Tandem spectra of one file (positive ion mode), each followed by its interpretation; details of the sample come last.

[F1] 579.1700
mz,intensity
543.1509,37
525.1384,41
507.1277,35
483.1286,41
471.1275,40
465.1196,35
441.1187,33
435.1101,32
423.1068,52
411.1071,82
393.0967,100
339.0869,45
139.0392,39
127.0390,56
Ion formula C27H31O14+; adduct and structure open. Likely class: Flavonoids. RT 4.8 min.
Assigned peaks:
m/z 127.0390 C6H7O3+
m/z 139.0392 C7H7O3+
m/z 339.0869 C19H15O6+
m/z 411.1071 C22H19O8+
m/z 441.1187 C23H21O9+
m/z 465.1196 C25H21O9+
m/z 471.1275 C24H23O10+
m/z 483.1286 C25H23O10+ (C2H8O4 lost)
m/z 507.1277 C27H23O10+ (H8O4 lost)
m/z 525.1384 C27H25O11+ (3 H2O lost)
m/z 543.1509 C27H27O12+ (2 H2O lost)

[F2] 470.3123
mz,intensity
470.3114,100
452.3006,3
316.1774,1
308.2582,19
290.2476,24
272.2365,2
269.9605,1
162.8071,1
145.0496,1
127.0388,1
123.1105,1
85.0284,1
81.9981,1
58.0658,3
C25H44NO7+; most likely C25H43NO7 as [M+H]+. No structure assigned. RT 5.3 min.
Assigned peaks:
m/z 58.0658 C3H8N+
m/z 85.0284 C4H5O2+
m/z 127.0388 C6H7O3+
m/z 145.0496 C6H9O4+
m/z 272.2365 C19H30N+
m/z 290.2476 C19H32NO+
m/z 308.2582 C19H34NO2+
m/z 452.3006 C25H42NO6+ (H2O lost)
m/z 470.3114 C25H44NO7+ precursor

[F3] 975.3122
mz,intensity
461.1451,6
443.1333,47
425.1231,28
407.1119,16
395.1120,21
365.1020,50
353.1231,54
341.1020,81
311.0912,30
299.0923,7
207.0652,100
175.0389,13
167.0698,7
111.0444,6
Tentative composition C46H55O23+. A better scan would help confirm this. RT 5.1 min.
Assigned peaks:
m/z 111.0444 C6H7O2+
m/z 167.0698 C9H11O3+
m/z 175.0389 C10H7O3+
m/z 207.0652 C11H11O4+
m/z 299.0923 C17H15O5+
m/z 311.0912 C18H15O5+
m/z 341.1020 C19H17O6+
m/z 353.1231 C17H21O8+
m/z 365.1020 C21H17O6+
m/z 395.1120 C22H19O7+
m/z 407.1119 C23H19O7+
m/z 425.1231 C23H21O8+
m/z 443.1333 C23H23O9+
m/z 461.1451 C23H25O10+

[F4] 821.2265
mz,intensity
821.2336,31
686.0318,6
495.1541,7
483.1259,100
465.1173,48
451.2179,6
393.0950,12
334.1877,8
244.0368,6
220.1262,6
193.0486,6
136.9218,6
Tentative composition C39H42NaO18+. RT 5.4 min.
Assigned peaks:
m/z 393.0950 C20H18NaO7+
m/z 483.1259 C23H24NaO10+
m/z 495.1541 C16H31O17+
m/z 821.2336 C39H42NaO18+ precursor

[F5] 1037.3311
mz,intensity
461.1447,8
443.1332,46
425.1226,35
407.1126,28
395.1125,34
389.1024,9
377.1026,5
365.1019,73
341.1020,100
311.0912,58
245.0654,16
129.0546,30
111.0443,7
Low-mass fragments fit 129.0546 C6H9O3+, 111.0443 C6H7O2+. RT 5.4 min.

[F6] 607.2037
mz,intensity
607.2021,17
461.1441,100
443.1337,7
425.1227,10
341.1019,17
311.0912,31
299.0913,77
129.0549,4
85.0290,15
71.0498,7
Likely embinin, COc1ccc(-c2cc(=O)c3c(O)c(C4OC(CO)C(O)C(O)C4OC4OC(C)C(O)C(O)C4O)c(OC)cc3o2)cc1 or a close isomer (C29H34O14, [M+H]+). RT 4.9 min.
Assigned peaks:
m/z 71.0498 C4H7O+
m/z 85.0290 C4H5O2+
m/z 129.0549 C6H9O3+
m/z 299.0913 C17H15O5+
m/z 311.0912 C18H15O5+
m/z 341.1019 C19H17O6+
m/z 425.1227 C23H21O8+
m/z 443.1337 C23H23O9+
m/z 461.1441 C23H25O10+
m/z 607.2021 C29H35O14+ precursor

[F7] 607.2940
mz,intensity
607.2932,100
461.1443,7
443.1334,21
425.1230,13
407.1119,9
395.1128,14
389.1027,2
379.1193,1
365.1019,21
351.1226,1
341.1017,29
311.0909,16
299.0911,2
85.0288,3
Ion formula C26H48NaO14+; adduct and structure open. This ion alone may not settle the call. RT 5.5 min.

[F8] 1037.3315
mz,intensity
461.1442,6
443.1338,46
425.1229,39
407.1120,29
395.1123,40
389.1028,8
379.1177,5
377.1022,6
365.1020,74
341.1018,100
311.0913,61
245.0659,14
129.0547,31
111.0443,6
Low-mass fragments fit 129.0547 C6H9O3+, 111.0443 C6H7O2+. RT 5.4 min.

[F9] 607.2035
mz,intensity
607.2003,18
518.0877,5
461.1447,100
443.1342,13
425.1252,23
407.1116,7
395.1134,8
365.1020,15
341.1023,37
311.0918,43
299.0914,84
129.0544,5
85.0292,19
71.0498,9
Likely embinin, COc1ccc(-c2cc(=O)c3c(O)c(C4OC(CO)C(O)C(O)C4OC4OC(C)C(O)C(O)C4O)c(OC)cc3o2)cc1 or a close isomer (C29H34O14, [M+H]+). RT 4.9 min.
Assigned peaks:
m/z 71.0498 C4H7O+
m/z 85.0292 C4H5O2+
m/z 129.0544 C6H9O3+
m/z 299.0914 C17H15O5+
m/z 311.0918 C18H15O5+
m/z 341.1023 C19H17O6+
m/z 365.1020 C21H17O6+
m/z 395.1134 C22H19O7+
m/z 425.1252 C23H21O8+
m/z 443.1342 C23H23O9+
m/z 461.1447 C23H25O10+
m/z 607.2003 C29H35O14+ precursor

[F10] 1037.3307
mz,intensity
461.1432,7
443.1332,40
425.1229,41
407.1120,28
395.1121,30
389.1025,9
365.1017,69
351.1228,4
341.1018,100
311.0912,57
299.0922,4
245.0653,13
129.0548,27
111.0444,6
Low-mass fragments fit 129.0548 C6H9O3+, 111.0444 C6H7O2+. RT 5.3 min.

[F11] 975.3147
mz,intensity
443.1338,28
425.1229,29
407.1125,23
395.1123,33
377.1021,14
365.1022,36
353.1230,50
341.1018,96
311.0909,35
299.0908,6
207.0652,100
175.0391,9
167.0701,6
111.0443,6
Tentative composition C45H52N4NaO19+. This ion alone may not settle the call. RT 5.5 min.
Assigned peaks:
m/z 111.0443 C6H7O2+
m/z 167.0701 C9H11O3+
m/z 175.0391 C10H7O3+

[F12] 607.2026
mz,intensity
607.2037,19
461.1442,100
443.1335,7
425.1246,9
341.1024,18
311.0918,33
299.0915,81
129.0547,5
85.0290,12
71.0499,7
Likely embinin, COc1ccc(-c2cc(=O)c3c(O)c(C4OC(CO)C(O)C(O)C4OC4OC(C)C(O)C(O)C4O)c(OC)cc3o2)cc1 or a close isomer (C29H34O14, [M+H]+). RT 4.9 min.
Assigned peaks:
m/z 71.0499 C4H7O+
m/z 85.0290 C4H5O2+
m/z 129.0547 C6H9O3+
m/z 299.0915 C17H15O5+
m/z 311.0918 C18H15O5+
m/z 341.1024 C19H17O6+
m/z 425.1246 C23H21O8+
m/z 443.1335 C23H23O9+
m/z 461.1442 C23H25O10+
m/z 607.2037 C29H35O14+ precursor

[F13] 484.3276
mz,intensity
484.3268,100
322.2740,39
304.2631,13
C26H46NO7+; most likely C26H45NO7 as [M+H]+. No structure assigned. RT 4.8 min.
Assigned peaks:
m/z 304.2631 C20H34NO+
m/z 322.2740 C20H36NO2+
m/z 484.3268 C26H46NO7+ precursor

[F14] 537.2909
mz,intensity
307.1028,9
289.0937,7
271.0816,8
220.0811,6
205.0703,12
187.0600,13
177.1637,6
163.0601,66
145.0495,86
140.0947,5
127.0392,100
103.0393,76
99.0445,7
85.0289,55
C25H45O12+; most likely C25H44O12 as [M+H]+. No structure assigned. RT 4.9 min.
Assigned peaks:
m/z 85.0289 C4H5O2+
m/z 99.0445 C5H7O2+
m/z 103.0393 C4H7O3+
m/z 127.0392 C6H7O3+
m/z 145.0495 C6H9O4+
m/z 163.0601 C6H11O5+
m/z 177.1637 C13H21+
m/z 187.0600 C8H11O5+
m/z 205.0703 C8H13O6+
m/z 271.0816 C12H15O7+
m/z 307.1028 C12H19O9+

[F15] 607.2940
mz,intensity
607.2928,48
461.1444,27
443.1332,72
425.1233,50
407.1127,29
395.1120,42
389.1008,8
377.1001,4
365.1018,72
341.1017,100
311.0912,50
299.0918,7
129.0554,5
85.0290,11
Ion formula C26H48NaO14+; adduct and structure open. This ion alone may not settle the call. RT 5.4 min.

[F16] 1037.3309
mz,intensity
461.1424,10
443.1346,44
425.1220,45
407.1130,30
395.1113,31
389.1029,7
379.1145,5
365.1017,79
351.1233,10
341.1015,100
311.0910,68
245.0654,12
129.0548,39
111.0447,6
Low-mass fragments fit 129.0548 C6H9O3+, 111.0447 C6H7O2+. RT 5.5 min.

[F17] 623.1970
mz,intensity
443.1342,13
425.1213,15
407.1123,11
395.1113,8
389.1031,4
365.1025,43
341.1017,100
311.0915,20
[M+H]+ of C29H34O15; a weak lead is COc1ccc(-c2cc(=O)c3c(O)c(C4OC(CO)C(O)C(O)C4OC4OC(CO)C(O)C(O)C4O)c(OC)cc3o2)cc1 or something close to it. RT 5.0 min.
Assigned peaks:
m/z 311.0915 C18H15O5+
m/z 341.1017 C19H17O6+
m/z 365.1025 C21H17O6+
m/z 395.1113 C22H19O7+
m/z 443.1342 C23H23O9+

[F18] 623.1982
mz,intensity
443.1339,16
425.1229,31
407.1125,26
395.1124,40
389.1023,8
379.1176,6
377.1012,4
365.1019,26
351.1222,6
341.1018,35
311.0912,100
[M+H]+ of C29H34O15; a weak lead is COc1ccc(-c2cc(=O)c3c(O)c(C4OC(CO)C(O)C(O)C4OC4OC(CO)C(O)C(O)C4O)c(OC)cc3o2)cc1 or something close to it. Likely class: Flavonoids. RT 5.3 min.
Assigned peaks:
m/z 311.0912 C18H15O5+
m/z 341.1018 C19H17O6+
m/z 351.1222 C21H19O5+
m/z 365.1019 C21H17O6+
m/z 379.1176 C22H19O6+
m/z 395.1124 C22H19O7+
m/z 425.1229 C23H21O8+
m/z 443.1339 C23H23O9+

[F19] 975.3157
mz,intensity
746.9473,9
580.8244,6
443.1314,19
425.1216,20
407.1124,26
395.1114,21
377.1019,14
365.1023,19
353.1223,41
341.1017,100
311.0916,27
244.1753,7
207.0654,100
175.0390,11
Tentative composition C45H52N4NaO19+. This ion alone may not settle the call. RT 5.5 min.
Assigned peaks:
m/z 175.0390 C10H7O3+
m/z 207.0654 C11H11O4+

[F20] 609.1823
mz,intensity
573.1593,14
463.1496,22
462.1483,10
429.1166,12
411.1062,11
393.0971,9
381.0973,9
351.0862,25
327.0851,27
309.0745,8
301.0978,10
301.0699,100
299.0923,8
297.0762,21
C28H33O15+; most likely C28H32O15 as [M+H]+. No structure assigned. Likely class: Flavonoids. RT 4.8 min.
Assigned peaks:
m/z 297.0762 C17H13O5+
m/z 299.0923 C17H15O5+
m/z 301.0699 C16H13O6+
m/z 351.0862 C20H15O6+
m/z 381.0973 C21H17O7+
m/z 411.1062 C22H19O8+
m/z 429.1166 C22H21O9+
m/z 573.1593 C28H29O13+ (2 H2O lost)

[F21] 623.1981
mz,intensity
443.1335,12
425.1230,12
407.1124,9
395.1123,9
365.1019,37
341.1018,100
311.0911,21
[M+H]+ of C29H34O15; a weak lead is COc1ccc(-c2cc(=O)c3c(O)c(C4OC(CO)C(O)C(O)C4OC4OC(CO)C(O)C(O)C4O)c(OC)cc3o2)cc1 or something close to it. Likely class: Flavonoids. RT 5.0 min.
Assigned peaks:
m/z 311.0911 C18H15O5+
m/z 341.1018 C19H17O6+
m/z 365.1019 C21H17O6+
m/z 395.1123 C22H19O7+
m/z 425.1230 C23H21O8+
m/z 443.1335 C23H23O9+

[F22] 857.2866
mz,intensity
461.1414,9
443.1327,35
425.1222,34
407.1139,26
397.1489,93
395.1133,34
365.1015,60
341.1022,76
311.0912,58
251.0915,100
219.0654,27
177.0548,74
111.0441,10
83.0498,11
Low-mass fragments fit 111.0441 C6H7O2+, 83.0498 C5H7O+. RT 5.2 min.

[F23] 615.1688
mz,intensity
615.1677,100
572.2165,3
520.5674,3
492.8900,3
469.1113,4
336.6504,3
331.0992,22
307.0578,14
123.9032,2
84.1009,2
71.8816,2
Ion formula C28H32NaO14+; adduct and structure open. A better scan would help confirm this. RT 5.4 min.
Possible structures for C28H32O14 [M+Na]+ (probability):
Biochanin A 7-O-rutinoside, COc1ccc(-c2coc3cc(OC4OC(COC5OC(C)C(O)C(O)C5O)C(O)C(O)C4O)cc(O)c3c2=O)cc1 0.30
Physcion 8-O-rutinoside, COc1cc(OC2OC(COC3OC(C)C(O)C(O)C3O)C(O)C(O)C2O)c2c(c1)C(=O)c1cc(C)cc(O)c1C2=O 0.06
COc1ccc(-c2coc3c(O)c(OC4OC(CO)C(O)C(O)C4OC4OC(C)C(O)C(O)C4O)ccc3c2=O)cc1 0.04
COc1c(OC2OC(COC3OC(C)C(O)C(O)C3O)C(O)C(O)C2O)cc2oc(-c3ccccc3)cc(=O)c2c1O 0.04
COc1ccc(-c2coc3cc(OC4OC(COC5OC(C)C(O)C(O)C5O)C(O)C(O)C4O)ccc3c2=O)cc1O 0.04
other 0.52
Assigned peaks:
m/z 307.0578 C16H12NaO5+
m/z 331.0992 C12H20NaO9+
m/z 469.1113 C22H22NaO10+
m/z 615.1677 C28H32NaO14+ precursor

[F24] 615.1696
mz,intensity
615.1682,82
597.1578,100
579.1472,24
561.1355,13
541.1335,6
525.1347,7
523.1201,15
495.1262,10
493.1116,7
Tentative composition C28H32NaO14+. RT 4.9 min.
Assigned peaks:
m/z 495.1262 C24H24NaO10+
m/z 523.1201 C25H24NaO11+ (C3H8O3 lost)
m/z 597.1578 C28H30NaO13+ (H2O lost)
m/z 615.1682 C28H32NaO14+ precursor

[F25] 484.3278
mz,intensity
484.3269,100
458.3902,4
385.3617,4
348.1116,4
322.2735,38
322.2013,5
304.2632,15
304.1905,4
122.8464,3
C26H46NO7+; most likely C26H45NO7 as [M+H]+. No structure assigned. RT 4.8 min.
Assigned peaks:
m/z 304.2632 C20H34NO+
m/z 322.2013 C18H28NO4+
m/z 322.2735 C20H36NO2+
m/z 484.3269 C26H46NO7+ precursor

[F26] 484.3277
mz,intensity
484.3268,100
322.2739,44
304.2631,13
C26H46NO7+; most likely C26H45NO7 as [M+H]+. No structure assigned. RT 4.8 min.
Assigned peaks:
m/z 304.2631 C20H34NO+
m/z 322.2739 C20H36NO2+
m/z 484.3268 C26H46NO7+ precursor

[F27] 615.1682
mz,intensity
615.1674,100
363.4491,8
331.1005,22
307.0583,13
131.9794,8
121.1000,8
C28H32NaO14+; most likely C28H32O14 as [M+Na]+. No structure assigned. RT 5.4 min.
Possible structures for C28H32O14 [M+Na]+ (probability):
Biochanin A 7-O-rutinoside, COc1ccc(-c2coc3cc(OC4OC(COC5OC(C)C(O)C(O)C5O)C(O)C(O)C4O)cc(O)c3c2=O)cc1 0.30
Physcion 8-O-rutinoside, COc1cc(OC2OC(COC3OC(C)C(O)C(O)C3O)C(O)C(O)C2O)c2c(c1)C(=O)c1cc(C)cc(O)c1C2=O 0.07
COc1ccc(-c2coc3c(O)c(OC4OC(CO)C(O)C(O)C4OC4OC(C)C(O)C(O)C4O)ccc3c2=O)cc1 0.05
COc1c(OC2OC(COC3OC(C)C(O)C(O)C3O)C(O)C(O)C2O)cc2oc(-c3ccccc3)cc(=O)c2c1O 0.04
COc1ccc(-c2coc3cc(OC4OC(COC5OC(C)C(O)C(O)C5O)C(O)C(O)C4O)ccc3c2=O)cc1O 0.04
other 0.50
Assigned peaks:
m/z 307.0583 C16H12NaO5+
m/z 331.1005 C12H20NaO9+
m/z 615.1674 C28H32NaO14+ precursor

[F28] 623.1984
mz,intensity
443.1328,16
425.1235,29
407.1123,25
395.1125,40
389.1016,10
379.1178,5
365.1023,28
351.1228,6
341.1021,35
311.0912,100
[M+H]+ of C29H34O15; a weak lead is COc1ccc(-c2cc(=O)c3c(O)c(C4OC(CO)C(O)C(O)C4OC4OC(CO)C(O)C(O)C4O)c(OC)cc3o2)cc1 or something close to it. Likely class: Flavonoids. RT 5.3 min.
Assigned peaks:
m/z 311.0912 C18H15O5+
m/z 341.1021 C19H17O6+
m/z 351.1228 C21H19O5+
m/z 365.1023 C21H17O6+
m/z 379.1178 C22H19O6+
m/z 395.1125 C22H19O7+
m/z 425.1235 C23H21O8+
m/z 443.1328 C23H23O9+

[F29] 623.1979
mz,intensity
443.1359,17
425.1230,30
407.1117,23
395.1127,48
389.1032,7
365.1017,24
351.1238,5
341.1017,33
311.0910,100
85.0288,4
[M+H]+ of C29H34O15; a weak lead is COc1ccc(-c2cc(=O)c3c(O)c(C4OC(CO)C(O)C(O)C4OC4OC(CO)C(O)C(O)C4O)c(OC)cc3o2)cc1 or something close to it. Likely class: Flavonoids. RT 5.3 min.
Assigned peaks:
m/z 85.0288 C4H5O2+
m/z 311.0910 C18H15O5+
m/z 341.1017 C19H17O6+
m/z 351.1238 C21H19O5+
m/z 365.1017 C21H17O6+
m/z 395.1127 C22H19O7+
m/z 425.1230 C23H21O8+
m/z 443.1359 C23H23O9+

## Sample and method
Organism or sample type: Anthurium andraeanum
Instrument: Orbitrap Fusion
Setting: botanical garden, adult live plants
Material: leaf
Data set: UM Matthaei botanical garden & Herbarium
